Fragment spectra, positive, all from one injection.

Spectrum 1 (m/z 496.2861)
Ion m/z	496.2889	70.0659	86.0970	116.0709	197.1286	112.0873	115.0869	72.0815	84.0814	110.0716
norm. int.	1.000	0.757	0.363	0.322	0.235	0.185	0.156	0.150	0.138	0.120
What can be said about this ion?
Low-mass fragments fit 116.0709 C5H10NO2+, 115.0869 C5H11N2O+, 112.0873 C5H10N3+, 110.0716 C5H8N3+, 86.0970 C5H12N+, 84.0814 C5H10N+. Possible markers: 110.0716 (histidine immonium), 86.0970 (leucine or isoleucine immonium), 84.0814 (lysine or pipecolate immonium). Formula: undetermined. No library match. RT 7.8 min.

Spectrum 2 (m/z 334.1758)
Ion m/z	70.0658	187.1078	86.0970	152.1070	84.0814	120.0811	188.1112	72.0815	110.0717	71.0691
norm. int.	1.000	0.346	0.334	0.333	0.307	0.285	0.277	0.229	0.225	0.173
ann	C4H8N+	C8H15N2O3+	C5H12N+	C9H14NO+	C5H10N+	C8H10N+	-	C4H10N+	C5H8N3+	-
What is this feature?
Ion formula probably C17H24N3O4+. Estimated probability 0.65. RT 7.8 min.

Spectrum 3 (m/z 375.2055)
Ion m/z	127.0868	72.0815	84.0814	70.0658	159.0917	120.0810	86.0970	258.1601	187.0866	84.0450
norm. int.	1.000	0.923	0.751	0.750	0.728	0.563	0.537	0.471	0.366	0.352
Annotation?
Low-mass fragments fit 159.0917 C10H11N2+, 127.0868 C6H11N2O+, 120.0810 C8H10N+, 86.0970 C5H12N+, 84.0814 C5H10N+, 84.0450 C4H6NO+. Possible markers: 159.0917 (tryptophan immonium), 120.0810 (phenylalanine immonium), 86.0970 (leucine or isoleucine immonium). Formula: undetermined. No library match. RT 7.9 min.

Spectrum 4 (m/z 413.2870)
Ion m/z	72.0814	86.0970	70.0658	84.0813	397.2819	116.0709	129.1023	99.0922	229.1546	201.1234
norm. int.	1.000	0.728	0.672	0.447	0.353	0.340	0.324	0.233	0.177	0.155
ann	C4H10N+	C5H12N+	C4H8N+	C5H10N+	-	C5H10NO2+	C6H13N2O+	C5H11N2+	C11H21N2O3+	C9H17N2O3+
Best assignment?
[M+H]+ of C19H36N6O4; a weak lead is Leupeptin analogue LVR (or VLR), CC(=O)NC(CC(C)C)C(=O)NC(C(=O)NC(C=O)CCCN=C(N)N)C(C)C or something close to it. This scan alone may not settle the call. Estimated probability 0.62. RT 7.9 min.
Possible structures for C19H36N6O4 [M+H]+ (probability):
- Leupeptin analogue LVR (or VLR), CC(=O)NC(CC(C)C)C(=O)NC(C(=O)NC(C=O)CCCN=C(N)N)C(C)C (15%)
- none of these (85%)

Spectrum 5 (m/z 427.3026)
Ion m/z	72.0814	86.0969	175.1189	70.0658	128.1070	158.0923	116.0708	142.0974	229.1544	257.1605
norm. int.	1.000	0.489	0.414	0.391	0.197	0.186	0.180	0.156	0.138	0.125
ann	C4H10N+	C5H12N+	C6H15N4O2+	C4H8N+	C7H14NO+	C6H12N3O2+	C5H10NO2+	C6H12N3O+	C11H21N2O3+	C11H21N4O3+
What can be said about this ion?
Ion C20H39N6O4+, likely [M+H]+ of C20H38N6O4; structure open. Class: Carboxylic acids and derivatives. Estimated probability 0.85. RT 7.9 min.
Possible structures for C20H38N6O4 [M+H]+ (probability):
- leupeptin, CC(=O)NC(CC(C)C)C(=O)NC(CC(C)C)C(=O)NC(C=O)CCCNC(=N)N (13%)
- none of these (87%)

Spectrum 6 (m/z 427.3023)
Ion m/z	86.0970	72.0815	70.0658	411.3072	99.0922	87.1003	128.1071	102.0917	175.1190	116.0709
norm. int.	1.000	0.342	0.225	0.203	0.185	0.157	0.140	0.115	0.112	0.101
ann	C5H12N+	C4H10N+	C4H8N+	-	C5H11N2+	-	C7H14NO+	C5H12NO+	C6H15N4O2+	C5H10NO2+
What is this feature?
Ion C20H39N6O4+, likely [M+H]+ of C20H38N6O4; structure open. Estimated probability 0.86. RT 7.9 min.
Possible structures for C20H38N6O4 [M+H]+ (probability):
- leupeptin, CC(=O)NC(CC(C)C)C(=O)NC(CC(C)C)C(=O)NC(C=O)CCCNC(=N)N (13%)
- none of these (87%)

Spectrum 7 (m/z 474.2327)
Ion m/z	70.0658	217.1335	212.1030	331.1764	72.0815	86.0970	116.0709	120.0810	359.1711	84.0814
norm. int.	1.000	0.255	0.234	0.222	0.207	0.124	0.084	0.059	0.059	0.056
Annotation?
Low-mass fragments fit 120.0810 C8H10N+, 116.0709 C5H10NO2+, 86.0970 C5H12N+, 84.0814 C5H10N+. Formula: undetermined. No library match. RT 8.0 min.

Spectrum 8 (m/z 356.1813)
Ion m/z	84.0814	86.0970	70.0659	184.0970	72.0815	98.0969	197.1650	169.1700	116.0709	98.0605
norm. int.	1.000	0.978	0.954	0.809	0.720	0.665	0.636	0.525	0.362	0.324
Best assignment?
Low-mass fragments fit 169.1700 C10H21N2+, 116.0709 C5H10NO2+, 98.0969 C6H12N+, 98.0605 C5H8NO+, 86.0970 C5H12N+, 84.0814 C5H10N+. Possible markers: 86.0970 (leucine or isoleucine immonium), 84.0814 (lysine or pipecolate immonium). Formula: undetermined. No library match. RT 8.0 min.

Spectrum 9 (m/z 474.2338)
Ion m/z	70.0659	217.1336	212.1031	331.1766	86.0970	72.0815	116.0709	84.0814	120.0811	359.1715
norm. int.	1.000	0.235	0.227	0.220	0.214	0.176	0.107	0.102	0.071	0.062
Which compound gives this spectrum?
Low-mass fragments fit 120.0811 C8H10N+, 116.0709 C5H10NO2+, 86.0970 C5H12N+, 84.0814 C5H10N+. Possible markers: 86.0970 (leucine or isoleucine immonium). Formula: undetermined. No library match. RT 8.0 min.

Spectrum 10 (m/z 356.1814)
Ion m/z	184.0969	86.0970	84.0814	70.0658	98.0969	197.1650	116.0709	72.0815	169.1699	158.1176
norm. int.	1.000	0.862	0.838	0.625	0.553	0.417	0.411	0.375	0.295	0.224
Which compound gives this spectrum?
Low-mass fragments fit 169.1699 C10H21N2+, 158.1176 C8H16NO2+, 116.0709 C5H10NO2+, 98.0969 C6H12N+, 86.0970 C5H12N+, 84.0814 C5H10N+. Possible markers: 86.0970 (leucine or isoleucine immonium), 84.0814 (lysine or pipecolate immonium). Tentative formulas, best first: C16H26N3O6+ (score 0.44, explains 87%). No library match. RT 8.1 min.

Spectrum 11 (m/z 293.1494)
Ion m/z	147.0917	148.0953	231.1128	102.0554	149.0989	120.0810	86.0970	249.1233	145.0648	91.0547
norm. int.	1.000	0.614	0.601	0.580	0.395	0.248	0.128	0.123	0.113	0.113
ann	C9H11N2+	-	C13H15N2O2+ loss of C2H6O2	C4H8NO2+	-	C8H10N+	C5H12N+	C13H17N2O3+ loss of C2H4O	C10H9O+	C7H7+
What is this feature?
Ion C15H21N2O4+, likely [M+H]+ of C15H20N2O4; structure open. This scan alone may not settle the call. Estimated probability 0.78. RT 8.1 min.

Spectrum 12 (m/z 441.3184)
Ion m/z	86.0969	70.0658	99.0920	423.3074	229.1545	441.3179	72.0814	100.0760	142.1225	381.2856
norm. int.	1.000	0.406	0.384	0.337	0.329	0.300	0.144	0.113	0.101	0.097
ann	C5H12N+	C4H8N+	C5H11N2+	C21H39N6O3+ loss of H2O	C11H21N2O3+	C21H41N6O4+ (precursor)	C4H10N+	C5H10NO+	C8H16NO+	C20H37N4O3+ loss of CH4N2O
Which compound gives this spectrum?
Likely Leupeptin Pr-LL, CCC(=O)NC(CC(C)C)C(=O)NC(CC(C)C)C(=O)NC(C=O)CCCNC(=N)N or a close isomer (C21H40N6O4, [M+H]+). Estimated probability 0.86. RT 8.1 min.

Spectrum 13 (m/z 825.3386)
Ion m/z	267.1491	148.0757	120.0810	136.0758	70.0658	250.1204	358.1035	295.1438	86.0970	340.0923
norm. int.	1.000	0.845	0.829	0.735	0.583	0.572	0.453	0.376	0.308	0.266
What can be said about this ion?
Low-mass fragments fit 148.0757 C9H10NO+, 136.0758 C8H10NO+, 120.0810 C8H10N+, 86.0970 C5H12N+. Possible markers: 136.0758 (tyrosine immonium), 120.0810 (phenylalanine immonium), 86.0970 (leucine or isoleucine immonium). Formula: undetermined. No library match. RT 8.2 min.

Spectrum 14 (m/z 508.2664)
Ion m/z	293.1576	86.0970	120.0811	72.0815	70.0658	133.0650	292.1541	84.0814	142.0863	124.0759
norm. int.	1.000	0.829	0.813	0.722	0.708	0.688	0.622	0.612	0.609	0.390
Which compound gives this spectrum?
Low-mass fragments fit 142.0863 C7H12NO2+, 124.0759 C7H10NO+, 120.0811 C8H10N+, 86.0970 C5H12N+, 84.0814 C5H10N+. Possible markers: 120.0811 (phenylalanine immonium), 86.0970 (leucine or isoleucine immonium), 84.0814 (lysine or pipecolate immonium). Formula: undetermined. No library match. RT 8.2 min.

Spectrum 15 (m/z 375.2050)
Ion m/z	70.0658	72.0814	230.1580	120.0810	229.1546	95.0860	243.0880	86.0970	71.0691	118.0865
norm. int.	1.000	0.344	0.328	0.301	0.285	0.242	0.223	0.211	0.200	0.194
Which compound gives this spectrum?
Low-mass fragments fit 120.0810 C8H10N+, 118.0865 C5H12NO2+, 95.0860 C7H11+, 86.0970 C5H12N+. Possible markers: 120.0810 (phenylalanine immonium), 86.0970 (leucine or isoleucine immonium). Formula: undetermined. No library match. RT 8.3 min.

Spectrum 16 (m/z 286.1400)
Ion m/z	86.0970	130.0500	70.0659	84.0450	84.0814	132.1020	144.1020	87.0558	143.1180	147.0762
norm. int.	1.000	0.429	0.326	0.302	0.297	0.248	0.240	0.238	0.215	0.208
ann	C5H12N+	C5H8NO3+	C4H8N+	C4H6NO+	C5H10N+	C6H14NO2+	C7H14NO2+	C3H7N2O+	C7H15N2O+	C5H11N2O3+
What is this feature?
Ion C12H20N3O5+, likely [M+H]+ of C12H19N3O5; structure open. This scan alone may not settle the call. Estimated probability 0.72. RT 8.3 min.

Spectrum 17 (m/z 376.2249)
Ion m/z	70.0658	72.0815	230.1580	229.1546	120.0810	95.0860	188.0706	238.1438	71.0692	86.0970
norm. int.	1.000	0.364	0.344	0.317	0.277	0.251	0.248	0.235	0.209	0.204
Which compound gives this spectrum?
Low-mass fragments fit 120.0810 C8H10N+, 95.0860 C7H11+, 86.0970 C5H12N+. Possible markers: 120.0810 (phenylalanine immonium), 86.0970 (leucine or isoleucine immonium). Formula: undetermined. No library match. RT 8.3 min.

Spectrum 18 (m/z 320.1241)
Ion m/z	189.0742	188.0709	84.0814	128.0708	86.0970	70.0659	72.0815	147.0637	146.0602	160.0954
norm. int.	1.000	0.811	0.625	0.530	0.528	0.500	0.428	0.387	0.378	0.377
ann	-	C11H10NO2+	C5H10N+	C6H10NO2+	C5H12N+	C4H8N+	C4H10N+	-	C9H8NO+	-
Identity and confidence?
[M+H]+ of C15H17N3O5; a weak lead is aspartyltryptophan, NC(CC(=O)O)C(=O)NC(Cc1c[nH]c2ccccc12)C(=O)O or something close to it. Class: Carboxylic acids and derivatives. Estimated probability 0.51. RT 8.4 min.

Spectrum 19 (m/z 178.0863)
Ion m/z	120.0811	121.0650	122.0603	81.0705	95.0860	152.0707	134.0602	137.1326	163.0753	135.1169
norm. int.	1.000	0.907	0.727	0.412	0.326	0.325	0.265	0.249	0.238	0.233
ann	C8H10N+ loss of C2H2O2	C8H9O+ loss of C2H3NO	C7H8NO+ loss of C3H4O	C6H9+ loss of C4H3NO2	C7H11+ loss of C3HNO2	C8H10NO2+ loss of C2H2	C8H8NO+ loss of C2H4O	-	-	-
What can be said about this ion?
Ion C10H12NO2+, likely [M+H]+ of C10H11NO2; structure open. Estimated probability 0.83. RT 8.4 min.

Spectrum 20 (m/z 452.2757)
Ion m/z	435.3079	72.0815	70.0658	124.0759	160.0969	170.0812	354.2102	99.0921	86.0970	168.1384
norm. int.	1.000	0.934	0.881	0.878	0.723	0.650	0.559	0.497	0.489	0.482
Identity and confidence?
Low-mass fragments fit 170.0812 C8H12NO3+, 168.1384 C10H18NO+, 160.0969 C7H14NO3+, 124.0759 C7H10NO+, 99.0921 C5H11N2+, 86.0970 C5H12N+. Possible markers: 86.0970 (leucine or isoleucine immonium). Formula: undetermined. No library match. RT 8.5 min.

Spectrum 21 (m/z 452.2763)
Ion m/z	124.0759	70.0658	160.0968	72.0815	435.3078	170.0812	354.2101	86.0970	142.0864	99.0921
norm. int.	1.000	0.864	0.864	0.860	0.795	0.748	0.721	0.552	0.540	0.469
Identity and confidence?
Low-mass fragments fit 170.0812 C8H12NO3+, 160.0968 C7H14NO3+, 142.0864 C7H12NO2+, 124.0759 C7H10NO+, 99.0921 C5H11N2+, 86.0970 C5H12N+. Possible markers: 86.0970 (leucine or isoleucine immonium). Formula: undetermined. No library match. RT 8.5 min.

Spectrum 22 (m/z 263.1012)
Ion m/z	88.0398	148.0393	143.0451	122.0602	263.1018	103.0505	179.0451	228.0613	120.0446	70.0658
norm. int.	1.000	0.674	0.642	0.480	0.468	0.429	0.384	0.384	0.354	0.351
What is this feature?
Low-mass fragments fit 148.0393 C8H6NO2+, 143.0451 C5H7N2O3+, 122.0602 C7H8NO+, 103.0505 C3H7N2O2+, 88.0398 C3H6NO2+. Formula: undetermined. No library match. RT 8.5 min.

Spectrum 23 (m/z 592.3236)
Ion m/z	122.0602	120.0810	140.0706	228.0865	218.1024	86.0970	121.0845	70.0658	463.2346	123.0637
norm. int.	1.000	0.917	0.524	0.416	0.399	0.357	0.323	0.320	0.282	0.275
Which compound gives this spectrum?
Low-mass fragments fit 140.0706 C7H10NO2+, 122.0602 C7H8NO+, 120.0810 C8H10N+, 86.0970 C5H12N+. Possible markers: 120.0810 (phenylalanine immonium), 86.0970 (leucine or isoleucine immonium). Formula: undetermined. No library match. RT 8.6 min.

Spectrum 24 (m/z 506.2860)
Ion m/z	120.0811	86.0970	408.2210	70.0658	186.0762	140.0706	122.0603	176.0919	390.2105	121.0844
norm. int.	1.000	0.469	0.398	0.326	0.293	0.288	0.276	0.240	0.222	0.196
ann	C8H10N+	C5H12N+	-	C4H8N+	C8H12NO4+	C7H10NO2+	C7H8NO+	C7H14NO4+	-	-
Annotation?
Ion C26H40N3O7+, likely [M+H]+ of C26H39N3O7; structure open. Estimated probability 0.76. RT 8.6 min.

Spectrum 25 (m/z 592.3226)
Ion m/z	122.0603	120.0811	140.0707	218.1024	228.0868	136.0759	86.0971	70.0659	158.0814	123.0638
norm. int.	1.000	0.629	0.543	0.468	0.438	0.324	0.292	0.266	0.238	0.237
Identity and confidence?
Low-mass fragments fit 158.0814 C7H12NO3+, 140.0707 C7H10NO2+, 136.0759 C8H10NO+, 122.0603 C7H8NO+, 120.0811 C8H10N+. Possible markers: 136.0759 (tyrosine immonium), 120.0811 (phenylalanine immonium). Formula: undetermined. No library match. RT 8.6 min.

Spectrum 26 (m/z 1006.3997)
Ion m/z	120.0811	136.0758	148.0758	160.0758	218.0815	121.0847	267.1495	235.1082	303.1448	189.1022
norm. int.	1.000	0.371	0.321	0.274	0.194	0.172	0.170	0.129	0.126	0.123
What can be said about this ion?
Low-mass fragments fit 136.0758 C8H10NO+, 120.0811 C8H10N+. Possible markers: 136.0758 (tyrosine immonium), 120.0811 (phenylalanine immonium). Formula: undetermined. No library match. RT 8.7 min.

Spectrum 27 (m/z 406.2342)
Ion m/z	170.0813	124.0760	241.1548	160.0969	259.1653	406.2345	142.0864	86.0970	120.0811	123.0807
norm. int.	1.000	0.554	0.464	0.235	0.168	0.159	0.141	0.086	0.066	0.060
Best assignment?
Low-mass fragments fit 170.0813 C8H12NO3+, 160.0969 C7H14NO3+, 142.0864 C7H12NO2+, 124.0760 C7H10NO+, 123.0807 C8H11O+, 120.0811 C8H10N+, 86.0970 C5H12N+. Formula: undetermined. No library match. RT 8.7 min.

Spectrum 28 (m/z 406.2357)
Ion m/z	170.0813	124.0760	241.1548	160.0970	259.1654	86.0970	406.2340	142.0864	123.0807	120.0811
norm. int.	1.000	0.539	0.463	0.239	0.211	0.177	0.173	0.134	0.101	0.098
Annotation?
Low-mass fragments fit 170.0813 C8H12NO3+, 160.0970 C7H14NO3+, 142.0864 C7H12NO2+, 124.0760 C7H10NO+, 123.0807 C8H11O+, 120.0811 C8H10N+, 86.0970 C5H12N+. Possible markers: 86.0970 (leucine or isoleucine immonium). Formula: undetermined. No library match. RT 8.7 min.

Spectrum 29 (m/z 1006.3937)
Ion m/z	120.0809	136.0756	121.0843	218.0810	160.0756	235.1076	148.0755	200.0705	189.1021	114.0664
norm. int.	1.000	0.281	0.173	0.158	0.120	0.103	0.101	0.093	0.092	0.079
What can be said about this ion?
Low-mass fragments fit 160.0756 C10H10NO+, 148.0755 C9H10NO+, 136.0756 C8H10NO+, 120.0809 C8H10N+, 114.0664 C4H8N3O+. Possible markers: 136.0756 (tyrosine immonium), 120.0809 (phenylalanine immonium). Formula: undetermined. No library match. RT 8.7 min.

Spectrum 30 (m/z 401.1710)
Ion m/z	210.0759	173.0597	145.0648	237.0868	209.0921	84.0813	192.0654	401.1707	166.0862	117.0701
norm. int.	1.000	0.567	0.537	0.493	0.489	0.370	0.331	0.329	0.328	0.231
ann	C10H12NO4+	C11H9O2+	C10H9O+	C11H13N2O4+	C10H13N2O3+	C5H10N+	C10H10NO3+	C21H25N2O6+ (precursor)	C9H12NO2+	C9H9+
Which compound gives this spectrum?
Ion formula probably C21H25N2O6+. Another ion of the same compound would help confirm this. Estimated probability 0.74. RT 8.7 min.

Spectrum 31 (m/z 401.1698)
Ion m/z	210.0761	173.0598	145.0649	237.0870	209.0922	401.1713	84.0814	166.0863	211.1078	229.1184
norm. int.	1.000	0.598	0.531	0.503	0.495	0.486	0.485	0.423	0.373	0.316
ann	C10H12NO4+	C11H9O2+	C10H9O+	C11H13N2O4+	C10H13N2O3+	C21H25N2O6+ (precursor)	C5H10N+	C9H12NO2+	C10H15N2O3+	C10H17N2O4+
Annotation?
Ion formula probably C21H25N2O6+. Another ion of the same compound would help confirm this. Estimated probability 0.57. RT 8.8 min.

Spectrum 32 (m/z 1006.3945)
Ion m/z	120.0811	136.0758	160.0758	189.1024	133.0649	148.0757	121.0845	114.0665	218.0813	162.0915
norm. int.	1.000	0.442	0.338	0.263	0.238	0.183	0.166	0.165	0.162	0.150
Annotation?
Low-mass fragments fit 136.0758 C8H10NO+, 120.0811 C8H10N+, 114.0665 C4H8N3O+. Possible markers: 136.0758 (tyrosine immonium), 120.0811 (phenylalanine immonium). Formula: undetermined. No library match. RT 8.8 min.

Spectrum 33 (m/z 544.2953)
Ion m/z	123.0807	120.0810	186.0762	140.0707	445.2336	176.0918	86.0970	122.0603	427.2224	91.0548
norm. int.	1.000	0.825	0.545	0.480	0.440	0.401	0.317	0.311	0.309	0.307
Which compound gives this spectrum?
Low-mass fragments fit 140.0707 C7H10NO2+, 123.0807 C8H11O+, 122.0603 C7H8NO+, 120.0810 C8H10N+, 91.0548 C7H7+, 86.0970 C5H12N+. Possible markers: 120.0810 (phenylalanine immonium), 91.0548 (benzyl or tropylium), 86.0970 (leucine or isoleucine immonium). Formula: undetermined. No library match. RT 8.8 min.

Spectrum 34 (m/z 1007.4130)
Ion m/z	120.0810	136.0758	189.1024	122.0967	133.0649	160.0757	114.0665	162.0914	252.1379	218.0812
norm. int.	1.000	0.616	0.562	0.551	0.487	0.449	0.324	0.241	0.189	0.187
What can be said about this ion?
Low-mass fragments fit 162.0914 C10H12NO+, 136.0758 C8H10NO+, 122.0967 C8H12N+, 120.0810 C8H10N+, 114.0665 C4H8N3O+. Possible markers: 136.0758 (tyrosine immonium), 120.0810 (phenylalanine immonium). Formula: undetermined. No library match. RT 8.8 min.

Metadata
Organism: Streptomyces cattleya
Instrument: Q Exactive
Study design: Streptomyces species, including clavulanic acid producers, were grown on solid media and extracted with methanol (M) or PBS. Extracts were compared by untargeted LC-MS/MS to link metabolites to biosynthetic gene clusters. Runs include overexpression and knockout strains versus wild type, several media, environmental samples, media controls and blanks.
Medium: R5A
Genotype: wild type
Extract: methanol
Title: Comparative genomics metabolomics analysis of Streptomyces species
Keywords: Clavulanic acid, Streptomyces, Microbial metabolomics
Accession: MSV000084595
